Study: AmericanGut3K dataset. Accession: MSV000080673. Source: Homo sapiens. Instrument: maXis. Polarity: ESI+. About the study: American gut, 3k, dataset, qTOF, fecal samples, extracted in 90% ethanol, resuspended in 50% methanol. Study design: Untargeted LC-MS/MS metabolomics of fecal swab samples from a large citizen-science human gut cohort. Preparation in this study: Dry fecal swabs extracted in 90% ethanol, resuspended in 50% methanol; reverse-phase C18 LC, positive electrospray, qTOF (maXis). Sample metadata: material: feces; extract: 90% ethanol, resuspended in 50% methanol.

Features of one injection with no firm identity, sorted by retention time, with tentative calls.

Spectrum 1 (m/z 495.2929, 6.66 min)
strong (>30%): 495.2930 [C25H44NaO8+ (precursor)]
medium (5-30%): 89.0612 133.0847 [C6H13O3+] 177.1085 375.2527 [C23H35O4+] 376.2515 435.2714 436.2730 493.3132
weak (<5%): 149.0908 187.1574 203.1311 315.2263 [C19H32NaO2+] 433.3154
Interpretation: Likely formula C25H44O8 ([M+Na]+, ion C25H44NaO8+). This scan alone may not settle the call.

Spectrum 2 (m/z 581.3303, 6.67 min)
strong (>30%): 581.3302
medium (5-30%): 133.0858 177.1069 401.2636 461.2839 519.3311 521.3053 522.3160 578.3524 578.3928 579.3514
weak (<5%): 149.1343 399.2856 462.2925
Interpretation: Neutral losses: C2H4O2 to 521.3053, C6H12O6 to 401.2636. Small ions: 133.0858 C6H13O3+.

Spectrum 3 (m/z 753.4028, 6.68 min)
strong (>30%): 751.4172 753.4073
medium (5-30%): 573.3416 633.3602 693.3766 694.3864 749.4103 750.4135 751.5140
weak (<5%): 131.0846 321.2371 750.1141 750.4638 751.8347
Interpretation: Neutral losses: C2H4O2 to 693.3766. Small ions: 131.0846 C10H11+.

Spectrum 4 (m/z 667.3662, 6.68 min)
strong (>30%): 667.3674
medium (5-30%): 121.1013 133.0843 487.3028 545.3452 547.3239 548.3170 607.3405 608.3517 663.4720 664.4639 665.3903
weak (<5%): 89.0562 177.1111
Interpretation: Neutral losses: C2H4O2 to 607.3405, C6H12O6 to 487.3028. Small ions: 121.1013 C9H13+.

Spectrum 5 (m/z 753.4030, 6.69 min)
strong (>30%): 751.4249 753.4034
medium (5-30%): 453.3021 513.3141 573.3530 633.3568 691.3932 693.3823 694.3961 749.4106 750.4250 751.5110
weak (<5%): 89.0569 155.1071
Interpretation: Neutral losses: C2H4O2 to 693.3823.

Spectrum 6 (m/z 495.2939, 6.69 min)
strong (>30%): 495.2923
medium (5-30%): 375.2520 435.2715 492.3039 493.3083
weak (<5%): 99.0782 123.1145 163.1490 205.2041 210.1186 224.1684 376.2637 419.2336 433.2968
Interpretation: Composition C25H44NaO8+; not identified further. This scan alone may not settle the call.

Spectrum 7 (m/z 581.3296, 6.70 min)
strong (>30%): 581.3271 [C29H50NaO10+ (precursor)]
medium (5-30%): 89.0599 [C4H9O2+] 133.0846 [C6H13O3+] 401.2659 [C23H38NaO4+] 461.2858 462.2864 521.3044 [C27H46NaO8+ (loss of C2H4O2)] 522.3109 [C27H47NaO8+•] 579.3449
weak (<5%): 123.1162 [C9H15+] 135.1146 177.1150 572.4062 574.8793
Interpretation: Tentative composition C29H50NaO10+.

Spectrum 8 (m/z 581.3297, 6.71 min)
strong (>30%): 581.3303 [C31H49O10+ (precursor)]
medium (5-30%): 89.0587 [C4H9O2+] 133.0862 401.2659 [C25H37O4+] 461.2863 [C27H41O6+] 462.2869 519.3294 [C30H47O7+ (loss of CH2O3)] 521.3085 [C29H45O8+ (loss of C2H4O2)] 522.3087 579.3497
weak (<5%): 177.1067 341.2462 [C23H33O2+] 574.3798 579.2838
Interpretation: Tentative composition C31H49O10+. This scan alone may not settle the call.

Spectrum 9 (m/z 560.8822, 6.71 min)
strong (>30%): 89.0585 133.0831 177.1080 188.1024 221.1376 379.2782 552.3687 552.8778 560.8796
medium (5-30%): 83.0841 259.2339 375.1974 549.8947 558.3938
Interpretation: Small ions: 89.0585 C4H9O2+, 83.0841 C6H11+.

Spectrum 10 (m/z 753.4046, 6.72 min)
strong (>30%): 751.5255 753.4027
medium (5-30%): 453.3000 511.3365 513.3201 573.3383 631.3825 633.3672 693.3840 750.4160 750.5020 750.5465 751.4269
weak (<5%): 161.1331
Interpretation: Neutral losses: C2H4O2 to 693.3840, C6H12O6 to 573.3383.

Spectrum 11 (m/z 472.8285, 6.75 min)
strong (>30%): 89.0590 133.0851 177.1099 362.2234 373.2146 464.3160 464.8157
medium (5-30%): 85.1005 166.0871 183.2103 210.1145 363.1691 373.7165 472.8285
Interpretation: Small ions: 89.0590 C4H9O2+, 85.1005 C6H13+.

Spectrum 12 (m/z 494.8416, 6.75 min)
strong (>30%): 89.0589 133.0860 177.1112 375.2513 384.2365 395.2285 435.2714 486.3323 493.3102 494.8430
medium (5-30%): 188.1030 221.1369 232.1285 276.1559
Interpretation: Small ions: 89.0589 C4H9O2+.

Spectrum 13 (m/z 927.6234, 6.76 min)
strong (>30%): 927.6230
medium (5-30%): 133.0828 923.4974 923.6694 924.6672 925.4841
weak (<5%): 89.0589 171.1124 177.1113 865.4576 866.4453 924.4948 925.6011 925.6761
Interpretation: Small ions: 89.0589 C4H9O2+.

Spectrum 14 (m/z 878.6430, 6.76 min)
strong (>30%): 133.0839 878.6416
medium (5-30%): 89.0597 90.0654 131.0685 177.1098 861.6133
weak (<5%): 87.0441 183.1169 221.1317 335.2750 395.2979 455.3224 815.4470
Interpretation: Neutral losses: NH3 to 861.6133. Small ions: 89.0597 C4H9O2+, 87.0441 C4H7O2+.

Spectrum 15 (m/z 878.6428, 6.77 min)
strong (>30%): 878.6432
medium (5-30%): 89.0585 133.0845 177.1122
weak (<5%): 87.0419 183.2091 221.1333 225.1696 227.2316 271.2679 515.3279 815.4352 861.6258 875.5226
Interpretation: Small ions: 89.0585 C4H9O2+.

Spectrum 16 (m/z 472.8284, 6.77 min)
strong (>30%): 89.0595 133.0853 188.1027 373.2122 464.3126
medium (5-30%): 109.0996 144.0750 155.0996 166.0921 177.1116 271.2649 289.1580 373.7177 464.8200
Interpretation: Small ions: 144.0750 C5H10N3O2+, 89.0595 C4H9O2+.

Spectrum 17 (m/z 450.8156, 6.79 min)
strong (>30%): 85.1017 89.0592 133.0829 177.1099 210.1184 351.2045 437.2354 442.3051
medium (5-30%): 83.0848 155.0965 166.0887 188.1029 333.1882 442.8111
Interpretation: Small ions: 89.0592 C4H9O2+, 83.0848 C6H11+.

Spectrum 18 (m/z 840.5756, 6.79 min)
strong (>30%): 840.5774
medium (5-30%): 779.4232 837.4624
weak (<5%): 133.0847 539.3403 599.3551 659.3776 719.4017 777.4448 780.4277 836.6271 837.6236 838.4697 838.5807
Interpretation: Tentative composition C44H84NNaO10P+. This ion alone may not settle the call.

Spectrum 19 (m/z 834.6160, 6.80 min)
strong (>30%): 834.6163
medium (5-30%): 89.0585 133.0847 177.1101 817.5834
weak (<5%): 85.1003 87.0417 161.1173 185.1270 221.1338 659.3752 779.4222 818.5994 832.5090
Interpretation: Neutral losses: NH3 to 817.5834. Small ions: 89.0585 C4H9O2+, 85.1003 C6H13+.

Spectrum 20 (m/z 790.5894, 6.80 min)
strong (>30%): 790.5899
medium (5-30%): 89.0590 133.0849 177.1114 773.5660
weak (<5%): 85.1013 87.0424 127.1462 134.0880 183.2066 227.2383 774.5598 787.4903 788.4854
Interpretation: Small ions: 127.1462 C9H19+, 89.0590 C4H9O2+, 87.0424 C4H7O2+, 85.1013 C6H13+.

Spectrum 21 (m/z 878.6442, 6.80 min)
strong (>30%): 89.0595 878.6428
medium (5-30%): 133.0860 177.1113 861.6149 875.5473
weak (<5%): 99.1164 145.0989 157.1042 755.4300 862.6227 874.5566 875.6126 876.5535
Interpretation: Neutral losses: NH3 to 861.6149. Small ions: 99.1164 C7H15+, 89.0595 C4H9O2+.

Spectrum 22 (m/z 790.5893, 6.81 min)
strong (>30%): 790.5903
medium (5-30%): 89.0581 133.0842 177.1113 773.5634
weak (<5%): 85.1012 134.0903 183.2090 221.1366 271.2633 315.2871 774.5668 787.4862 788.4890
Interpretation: Small ions: 89.0581 C4H9O2+, 85.1012 C6H13+.

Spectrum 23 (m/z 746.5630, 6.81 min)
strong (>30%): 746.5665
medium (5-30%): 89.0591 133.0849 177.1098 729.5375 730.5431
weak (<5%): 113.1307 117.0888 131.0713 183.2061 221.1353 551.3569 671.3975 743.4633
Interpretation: Small ions: 113.1307 C8H17+, 89.0591 C4H9O2+.

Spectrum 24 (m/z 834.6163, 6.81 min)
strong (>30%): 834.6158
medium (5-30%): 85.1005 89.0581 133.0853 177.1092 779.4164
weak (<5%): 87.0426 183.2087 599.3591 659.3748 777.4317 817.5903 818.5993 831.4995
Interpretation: Small ions: 89.0581 C4H9O2+, 87.0426 C4H7O2+, 85.1005 C6H13+.

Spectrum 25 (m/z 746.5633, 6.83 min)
strong (>30%): 746.5628 [C37H80NO13+ (precursor)]
medium (5-30%): 89.0588 [C4H9O2+] 133.0841 [C6H13O3+] 177.1108 [C8H17O4+] 729.5383 730.5452
weak (<5%): 85.1020 87.0423 [C4H7O2+] 183.2079 221.1363 [C10H21O5+] 271.2602 [C17H35O2+] 743.4459 744.4600 744.5062
Interpretation: Likely formula C37H76O13 ([M+NH4]+, ion C37H80NO13+). This scan alone may not settle the call.
Candidates for C37H76O13 [M+NH4]+, with the chance of each: CCCCCCCCCCCCCOCCOCCOCCOCCOCCOCCOCCOCCOCCOCCOCCOCCO, p=0.21; CC(C)CCCCCCCCCCOCCOCCOCCOCCOCCOCCOCCOCCOCCOCCOCCOCCO, p=0.06; something else, p=0.73

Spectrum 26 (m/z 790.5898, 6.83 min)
strong (>30%): 790.5878 [C39H84NO14+ (precursor)]
medium (5-30%): 89.0592 [C4H9O2+] 133.0855 [C6H13O3+] 177.1118 [C8H17O4+] 773.5564 [C39H81O14+ (loss of NH3)]
weak (<5%): 85.0993 87.0432 [C4H7O2+] 117.0891 [C6H13O2+] 175.0958 [C8H15O4+] 183.2094 [C13H27+] 271.2629 [C17H35O2+] 774.5630 787.4747 788.5280
Interpretation: Likely formula C39H80O14 ([M+NH4]+, ion C39H84NO14+). Class: Organooxygen compounds.
Candidates for C39H80O14 [M+NH4]+, with the chance of each: CCCCCCCCCCCCCOCCOCCOCCOCCOCCOCCOCCOCCOCCOCCOCCOCCOCCO, p=0.37; CC(C)CCCCCCCCCCOCCOCCOCCOCCOCCOCCOCCOCCOCCOCCOCCOCCOCCO, p=0.06; something else, p=0.57

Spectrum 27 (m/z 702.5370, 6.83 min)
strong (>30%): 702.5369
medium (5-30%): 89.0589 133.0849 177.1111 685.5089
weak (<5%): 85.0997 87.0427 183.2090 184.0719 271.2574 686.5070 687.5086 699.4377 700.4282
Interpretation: Neutral losses: NH3 to 685.5089. Small ions: 89.0589 C4H9O2+, 87.0427 C4H7O2+, 85.0997 C6H13+.

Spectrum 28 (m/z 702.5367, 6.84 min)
strong (>30%): 702.5365 [C35H76NO12+ (precursor)]
medium (5-30%): 89.0588 [C4H9O2+] 133.0849 [C6H13O3+] 177.1105 [C8H17O4+] 685.5102
weak (<5%): 85.1004 [C6H13+] 87.0439 [C4H7O2+] 103.0383 [C4H7O3+] 117.0899 [C6H13O2+] 183.2102 [C13H27+] 184.0701 255.2325 686.5138 700.4934
Interpretation: Composition C35H76NO12+; not identified further. Class: Organooxygen compounds.

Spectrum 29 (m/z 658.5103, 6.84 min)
strong (>30%): 658.5088 [C33H72NO11+ (precursor)]
medium (5-30%): 85.1000 [C6H13+] 89.0590 [C4H9O2+] 133.0842 [C6H13O3+] 177.1109 [C8H17O4+] 641.4825 [C33H69O11+ (loss of NH3)] 642.4866
weak (<5%): 103.0393 [C4H7O3+] 113.1316 [C8H17+] 177.0870 183.2106 265.1620 [C12H25O6+] 459.2829 656.4633
Interpretation: Tentatively C13-Alcohol-10-ethoxylate, CCCCCCCCCCCCCOCCOCCOCCOCCOCCOCCOCCOCCOCCOCCO or a related isomer (C33H68O11, [M+NH4]+). Class: Organooxygen compounds.
Candidates for C33H68O11 [M+NH4]+, with the chance of each: C13-Alcohol-10-ethoxylate, CCCCCCCCCCCCCOCCOCCOCCOCCOCCOCCOCCOCCOCCOCCO, p=0.40; CC(C)CCCCCCCCCCOCCOCCOCCOCCOCCOCCOCCOCCOCCOCCO, p=0.07; something else, p=0.53
